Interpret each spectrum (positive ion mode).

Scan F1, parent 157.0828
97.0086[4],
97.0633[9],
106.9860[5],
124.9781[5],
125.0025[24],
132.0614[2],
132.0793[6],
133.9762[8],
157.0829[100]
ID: Composition C6H14NaO3+; not identified further. Another ion of the same compound would help confirm this. tR 1.3 min.

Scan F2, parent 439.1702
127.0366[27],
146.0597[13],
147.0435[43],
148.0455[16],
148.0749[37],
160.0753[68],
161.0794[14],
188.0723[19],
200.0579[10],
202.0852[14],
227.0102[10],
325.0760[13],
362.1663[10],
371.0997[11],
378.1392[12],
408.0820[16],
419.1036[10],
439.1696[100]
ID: C20H27N2O9+; most likely C20H26N2O9 as [M+H]+. No structure assigned. A better scan would help confirm this. (p = 0.92). tR 1.3 min.
Peak assignments: 439.1696 = precursor | 202.0852 = C12H12NO2+ | 160.0753 = C10H10NO+ | 148.0749 = C9H10NO+ | 147.0435 = C9H7O2+ | 146.0597 = C9H8NO+
Structure candidates for C20H26N2O9 [M+H]+, most likely first: CNCCc1c[nH]c2ccc(OC3OC(COC(=O)CC(=O)O)C(O)C(O)C3O)cc12 (in silico), p=16% | none of these, p=84%

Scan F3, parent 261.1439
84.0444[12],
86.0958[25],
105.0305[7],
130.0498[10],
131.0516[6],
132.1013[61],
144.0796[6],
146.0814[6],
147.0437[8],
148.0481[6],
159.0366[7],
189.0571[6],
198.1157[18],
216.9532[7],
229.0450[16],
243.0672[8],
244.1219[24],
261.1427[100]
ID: Tentatively gamma-Glutamylleucine, CC(C)CC(NC(=O)CCC(N)C(=O)O)C(=O)O or a related isomer (C11H20N2O5, [M+H]+). (p = 0.57). tR 1.4 min.
Peak assignments: 261.1427 = precursor | 147.0437 = C9H7O2+ | 146.0814 = C6H12NO3+ | 144.0796 = C10H10N+ | 132.1013 = C6H14NO2+ | 130.0498 = C5H8NO3+ | 105.0305 = C2H5N2O3+ | 86.0958 = C5H12N+ | 84.0444 = C4H6NO+
Structure candidates for C11H20N2O5 [M+H]+, most likely first: gamma-Glutamylleucine, CC(C)CC(NC(=O)CCC(N)C(=O)O)C(=O)O, p=31% | gamma-Glu-Ile, CCC(C)C(NC(=O)CCC(N)C(=O)O)C(=O)O, p=22% | 2-[[(4S)-4-amino-4-carboxybutanoyl]amino]hexanoic acid, CCCCC(NC(=O)CCC(N)C(=O)O)C(=O)O, p=8% | Glu-Leu, CC(C)CC(NC(=O)C(N)CCC(=O)O)C(=O)O, p=3% | none of these, p=36%

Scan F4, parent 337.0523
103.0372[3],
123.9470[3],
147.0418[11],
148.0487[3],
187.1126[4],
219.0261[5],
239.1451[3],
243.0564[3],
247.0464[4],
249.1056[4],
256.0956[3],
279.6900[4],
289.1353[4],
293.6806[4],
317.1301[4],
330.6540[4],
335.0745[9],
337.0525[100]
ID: Tentative composition C13H14NaO9+. Another ion of the same compound would help confirm this. tR 1.4 min.

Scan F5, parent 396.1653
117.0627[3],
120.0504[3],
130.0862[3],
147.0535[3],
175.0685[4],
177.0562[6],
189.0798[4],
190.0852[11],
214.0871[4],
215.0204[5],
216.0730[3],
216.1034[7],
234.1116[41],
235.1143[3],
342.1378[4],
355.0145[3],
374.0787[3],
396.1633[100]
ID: C19H26NO8+; most likely C19H25NO8 as [M+H]+. No structure assigned. A better scan would help confirm this. (p = 0.82). tR 1.4 min.
Peak assignments: 396.1633 = precursor | 234.1116 = C13H16NO3+ | 214.0871 = C13H12NO2+ | 190.0852 = C11H12NO2+ | 130.0862 = C6H12NO2+

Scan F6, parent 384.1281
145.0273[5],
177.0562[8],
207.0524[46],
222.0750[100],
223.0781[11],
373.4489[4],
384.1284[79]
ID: C17H22NO9+; most likely C17H21NO9 as [M+H]+. No structure assigned. (p = 0.81). tR 1.5 min.
Peak assignments: 384.1284 = precursor | 222.0750 = C11H12NO4+ | 145.0273 = C9H5O2+

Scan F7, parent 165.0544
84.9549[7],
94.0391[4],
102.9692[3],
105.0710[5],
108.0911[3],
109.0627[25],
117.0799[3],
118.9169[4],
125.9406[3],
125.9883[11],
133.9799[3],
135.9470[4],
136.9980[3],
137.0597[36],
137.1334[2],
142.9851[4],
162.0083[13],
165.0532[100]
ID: Composition C9H9O3+; not identified further. A better scan would help confirm this. tR 1.5 min.

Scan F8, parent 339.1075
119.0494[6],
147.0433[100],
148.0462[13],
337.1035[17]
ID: Tentatively 4-P-Coumaroylquinic acid, O=C(C=Cc1ccc(O)cc1)OC1C(O)CC(O)(C(=O)O)CC1O or a related isomer (C16H18O8, [M+H]+). (p = 0.66). tR 1.5 min.
Peak assignments: 147.0433 = C9H7O2+ | 119.0494 = C8H7O+
Structure candidates for C16H18O8 [M+H]+, most likely first: O=C(C=Cc1ccc(O)cc1)OC1CC(O)(C(=O)O)CC(O)C1O, p=26% | 4-P-Coumaroylquinic acid, O=C(C=Cc1ccc(O)cc1)OC1C(O)CC(O)(C(=O)O)CC1O, p=15% | O=C(C=Cc1ccc(O)cc1)OC1(C(=O)O)CC(O)C(O)C(O)C1, p=5% | O=C(C=Cc1ccc(O)cc1)OC(=O)C1(O)CC(O)C(O)C(O)C1, p=4% | none of these, p=50%

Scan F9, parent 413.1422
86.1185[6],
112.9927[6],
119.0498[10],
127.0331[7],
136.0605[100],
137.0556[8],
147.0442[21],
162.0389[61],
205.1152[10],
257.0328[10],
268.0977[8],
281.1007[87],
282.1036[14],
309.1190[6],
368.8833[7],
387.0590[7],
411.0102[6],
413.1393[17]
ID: [M+H]+ of C15H20N6O8, probably N6-Threonylcarbamoyladenosine, CC(O)C(NC(=O)Nc1ncnc2c1ncn2C1OC(CO)C(O)C1O)C(=O)O. Class: Purine nucleosides. (p = 0.75). tR 1.5 min.
Peak assignments: 413.1393 = precursor | 309.1190 = C13H17N4O5+ | 162.0389 = C5H8NO5+ | 147.0442 = C9H7O2+ | 119.0498 = C8H7O+
Structure candidates for C15H20N6O8 [M+H]+, most likely first: N6-Threonylcarbamoyladenosine, CC(O)C(NC(=O)Nc1ncnc2c1ncn2C1OC(CO)C(O)C1O)C(=O)O, p=75% | CC(O)C(NC(=O)Nc1ncnc2c1ncn2C1(CO)OCC(O)C1O)C(=O)O, p=3% | CC(O)C(NC(=O)Nc1ncnc2nc[nH]c12)C(=O)OC1OC(CO)C(O)C1O, p=3% | none of these, p=19%

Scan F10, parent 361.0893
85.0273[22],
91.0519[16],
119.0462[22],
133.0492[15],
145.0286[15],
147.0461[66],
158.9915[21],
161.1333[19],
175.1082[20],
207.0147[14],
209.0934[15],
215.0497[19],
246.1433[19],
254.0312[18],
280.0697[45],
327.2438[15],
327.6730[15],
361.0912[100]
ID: Tentative composition C16H18NaO8+. tR 1.5 min.

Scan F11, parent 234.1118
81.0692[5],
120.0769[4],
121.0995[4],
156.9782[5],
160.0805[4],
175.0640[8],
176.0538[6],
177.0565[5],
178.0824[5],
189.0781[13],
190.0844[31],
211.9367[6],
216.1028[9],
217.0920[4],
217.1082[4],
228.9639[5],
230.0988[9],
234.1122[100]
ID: C13H16NO3+; most likely C13H15NO3 as [M+H]+. No structure assigned. (p = 0.78). tR 1.6 min.
Peak assignments: 234.1122 = precursor | 216.1028 = C13H14NO2+ loss of H2O | 190.0844 = C11H12NO2+ loss of C2H4O | 121.0995 = C9H13+ | 81.0692 = C6H9+

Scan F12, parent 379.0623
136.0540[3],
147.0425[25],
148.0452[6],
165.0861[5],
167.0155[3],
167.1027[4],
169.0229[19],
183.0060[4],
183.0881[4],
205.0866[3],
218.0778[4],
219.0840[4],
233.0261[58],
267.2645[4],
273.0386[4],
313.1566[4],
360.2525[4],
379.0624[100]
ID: Tentatively Coumaroyl + C6H9O8, O=C(C=Cc1ccc(O)cc1)OC(C(=O)O)C(O)C(O)C(O)C(=O)O or a related isomer (C15H16O10, [M+Na]+). A better scan would help confirm this. (p = 0.54). tR 1.6 min.
Peak assignments: 379.0624 = precursor | 273.0386 = C14H9O6+ | 233.0261 = C6H10NaO8+ | 205.0866 = C12H13O3+
Structure candidates for C15H16O10 [M+Na]+, most likely first: Coumaroyl + C6H9O8, O=C(C=Cc1ccc(O)cc1)OC(C(=O)O)C(O)C(O)C(O)C(=O)O, p=22% | none of these, p=78%

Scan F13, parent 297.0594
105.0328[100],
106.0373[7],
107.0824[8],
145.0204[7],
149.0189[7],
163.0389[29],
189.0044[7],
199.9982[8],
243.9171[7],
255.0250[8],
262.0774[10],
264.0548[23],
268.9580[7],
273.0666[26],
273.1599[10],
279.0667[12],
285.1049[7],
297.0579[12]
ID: Tentative composition C13H13O8+. A better scan would help confirm this. (p = 0.85). tR 1.6 min.
Peak assignments: 297.0579 = precursor | 163.0389 = C9H7O3+ | 105.0328 = C7H5O+

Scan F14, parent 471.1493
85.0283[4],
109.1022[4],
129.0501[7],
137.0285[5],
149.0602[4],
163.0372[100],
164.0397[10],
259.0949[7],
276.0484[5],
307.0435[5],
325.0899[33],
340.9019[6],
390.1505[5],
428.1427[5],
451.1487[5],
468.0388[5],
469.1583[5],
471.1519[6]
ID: Tentative composition C21H27O12+. (p = 0.59). tR 1.6 min.
Peak assignments: 471.1519 = precursor | 325.0899 = C15H17O8+ | 307.0435 = C14H11O8+ | 259.0949 = C15H15O4+ | 163.0372 = C9H7O3+ | 149.0602 = C9H9O2+ | 109.1022 = C8H13+ | 85.0283 = C4H5O2+
Structure candidates for C21H26O12 [M+H]+, most likely first: CC1OC(OCC2OC(Oc3ccc4ccc(=O)oc4c3)C(O)C(O)C2O)C(O)C(O)C1O, p=13% | CC1OC(OC2C(Oc3ccc4ccc(=O)oc4c3)OC(CO)C(O)C2O)C(O)C(O)C1O, p=7% | none of these, p=80%

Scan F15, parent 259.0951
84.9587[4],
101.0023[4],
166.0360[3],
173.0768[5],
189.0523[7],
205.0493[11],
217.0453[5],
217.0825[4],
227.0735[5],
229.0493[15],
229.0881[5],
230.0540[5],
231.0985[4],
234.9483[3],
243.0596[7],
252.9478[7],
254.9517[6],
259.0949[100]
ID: Tentative composition C15H15O4+. tR 1.6 min.

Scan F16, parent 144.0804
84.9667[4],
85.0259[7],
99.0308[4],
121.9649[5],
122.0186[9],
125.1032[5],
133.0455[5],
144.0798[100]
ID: Tentative composition C10H10N+. A better scan would help confirm this. tR 1.7 min.

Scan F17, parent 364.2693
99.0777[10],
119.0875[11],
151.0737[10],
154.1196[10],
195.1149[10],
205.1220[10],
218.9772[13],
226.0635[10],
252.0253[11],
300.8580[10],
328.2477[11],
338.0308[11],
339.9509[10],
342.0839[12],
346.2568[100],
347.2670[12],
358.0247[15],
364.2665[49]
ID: C18H38NO6+; most likely C18H37NO6 as [M+H]+. No structure assigned. A better scan would help confirm this. (p = 0.92). tR 1.7 min.
Peak assignments: 364.2665 = precursor | 346.2568 = C18H36NO5+ loss of H2O | 328.2477 = C18H34NO4+ loss of 2 H2O | 195.1149 = C15H15+ | 151.0737 = C9H11O2+
Structure candidates for C18H37NO6 [M+H]+, most likely first: OCCCC(O)CCCCCCCCC(O)C1NC(CO)C(O)C1O, p=10% | OCCCC(O)C(O)CCCCCCCCC1NC(CO)C(O)C1O, p=4% | OCCCCC(O)CCCCCCCC(O)C1NC(CO)C(O)C1O (in silico), p=4% | none of these, p=82%

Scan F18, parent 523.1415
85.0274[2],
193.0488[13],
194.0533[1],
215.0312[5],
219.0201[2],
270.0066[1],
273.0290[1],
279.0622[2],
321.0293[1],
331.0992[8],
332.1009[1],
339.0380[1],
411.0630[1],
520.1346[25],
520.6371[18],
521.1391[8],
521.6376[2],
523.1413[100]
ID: Composition C22H28NaO13+; not identified further. tR 1.7 min.

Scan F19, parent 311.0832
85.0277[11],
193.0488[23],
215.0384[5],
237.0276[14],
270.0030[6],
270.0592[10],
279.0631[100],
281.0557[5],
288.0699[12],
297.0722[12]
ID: Reads as metal adduct ion. (p = 0.61). tR 1.7 min.

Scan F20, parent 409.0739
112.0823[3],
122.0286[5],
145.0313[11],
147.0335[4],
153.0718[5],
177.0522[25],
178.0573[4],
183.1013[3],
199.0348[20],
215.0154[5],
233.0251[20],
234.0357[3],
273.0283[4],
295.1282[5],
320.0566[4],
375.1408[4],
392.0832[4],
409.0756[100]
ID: C16H18NaO11+; most likely C16H18O11 as [M+Na]+. No structure assigned. tR 1.7 min.

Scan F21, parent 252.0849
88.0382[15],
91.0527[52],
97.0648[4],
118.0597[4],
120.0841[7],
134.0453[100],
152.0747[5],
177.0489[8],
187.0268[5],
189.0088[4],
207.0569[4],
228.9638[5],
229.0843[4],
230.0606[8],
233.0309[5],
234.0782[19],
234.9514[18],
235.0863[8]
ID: Tentatively Phenylacetylaspartic acid, O=C(O)CC(NC(=O)Cc1ccccc1)C(=O)O or a related isomer (C12H13NO5, [M+H]+). Class: Carboxylic acids and derivatives. (p = 0.57). tR 1.8 min.
Peak assignments: 134.0453 = C4H8NO4+ | 97.0648 = C6H9O+ | 91.0527 = C7H7+ | 88.0382 = C3H6NO2+
Structure candidates for C12H13NO5 [M+H]+, most likely first: Phenylacetylaspartic acid, O=C(O)CC(NC(=O)Cc1ccccc1)C(=O)O, p=43% | none of these, p=57%

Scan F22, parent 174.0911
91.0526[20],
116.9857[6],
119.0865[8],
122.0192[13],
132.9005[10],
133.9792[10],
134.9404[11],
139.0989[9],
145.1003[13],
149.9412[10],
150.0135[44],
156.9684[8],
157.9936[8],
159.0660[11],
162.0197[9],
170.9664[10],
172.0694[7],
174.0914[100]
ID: Tentative composition C11H12NO+. A better scan would help confirm this. tR 1.8 min.

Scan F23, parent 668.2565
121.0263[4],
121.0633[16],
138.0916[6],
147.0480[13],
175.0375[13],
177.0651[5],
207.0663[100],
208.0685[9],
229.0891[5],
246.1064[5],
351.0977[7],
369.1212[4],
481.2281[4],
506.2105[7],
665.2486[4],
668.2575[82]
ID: Tentative composition C31H42NO15+. A better scan would help confirm this. (p = 0.78). tR 1.8 min.
Peak assignments: 668.2575 = precursor | 481.2281 = C21H37O12+ | 351.0977 = C24H15O3+ | 229.0891 = C7H17O8+ | 175.0375 = C10H7O3+ | 138.0916 = C8H12NO+ | 121.0633 = C8H9O+

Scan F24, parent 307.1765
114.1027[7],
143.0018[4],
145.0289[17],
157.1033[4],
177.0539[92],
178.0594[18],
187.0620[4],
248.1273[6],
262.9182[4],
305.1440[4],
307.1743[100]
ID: [M+H]+ of C15H22N4O3; probably Feruloyl agmatine, COc1cc(C=CC(=O)NCCCCNC(=N)N)ccc1O or a near isomer. (p = 0.74). tR 1.8 min.
Peak assignments: 307.1743 = precursor | 248.1273 = C14H18NO3+ loss of CH5N3 | 177.0539 = C10H9O3+ | 145.0289 = C9H5O2+ | 114.1027 = C5H12N3+
Structure candidates for C15H22N4O3 [M+H]+, most likely first: Feruloyl agmatine, COc1cc(C=CC(=O)NCCCCNC(=N)N)ccc1O, p=43% | none of these, p=57%

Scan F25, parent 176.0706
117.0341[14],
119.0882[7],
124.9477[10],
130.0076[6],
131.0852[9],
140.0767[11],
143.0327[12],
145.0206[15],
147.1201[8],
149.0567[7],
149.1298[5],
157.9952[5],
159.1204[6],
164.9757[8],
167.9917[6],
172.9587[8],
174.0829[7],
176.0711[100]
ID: Composition C10H10NO2+; not identified further. A better scan would help confirm this. tR 1.8 min.

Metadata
Organism or sample type: Citrus sinensis
Acquired on: maXis 4G
Preparation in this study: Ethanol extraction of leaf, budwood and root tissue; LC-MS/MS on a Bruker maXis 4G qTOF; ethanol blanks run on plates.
Material: Roots
Setting: orchard grove
Strain: Valencia scion
Disease rating: 3
Genotype: rootstock Swingle
Extract: ethanol
Dataset: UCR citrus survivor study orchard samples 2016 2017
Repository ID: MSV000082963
